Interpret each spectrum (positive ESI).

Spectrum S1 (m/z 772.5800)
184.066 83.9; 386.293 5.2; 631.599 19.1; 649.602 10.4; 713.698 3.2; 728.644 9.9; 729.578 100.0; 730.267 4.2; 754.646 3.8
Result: Ion formula probably C43H83NO8P+. Likely class: Glycerophospholipids. Estimated probability 0.56. Observed at 52.7 min.
Peaks:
- 631.599 = C42H79O3+
- 729.578 = C42H82O7P+

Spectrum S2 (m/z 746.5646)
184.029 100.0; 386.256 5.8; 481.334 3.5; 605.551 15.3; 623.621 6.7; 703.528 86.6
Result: Ion formula probably C41H81NO8P+. Estimated probability 0.81. Observed at 52.7 min.
Peaks:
- 605.551 = C39H73O4+
- 703.528 = C39H76O8P+

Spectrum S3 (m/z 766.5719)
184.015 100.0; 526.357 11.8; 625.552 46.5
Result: Ion formula probably C44H81NO7P+. Likely class: Glycerophospholipids. A better scan would help confirm this. Estimated probability 0.77. Observed at 52.5 min.
Peaks:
- 184.015 = C7H7NO3P+
- 625.552 = C42H73O3+

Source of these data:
Sample origin: Mus musculus
MS platform: LTQ Orbitrap Velos
This injection: time: 1 days; method: lipidomics LC-MS/MS positive mode, LTQ Orbitrap Velos; material: lung
Data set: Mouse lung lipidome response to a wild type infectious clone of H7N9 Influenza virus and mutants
Keywords: omics, lipidomics, H7N9
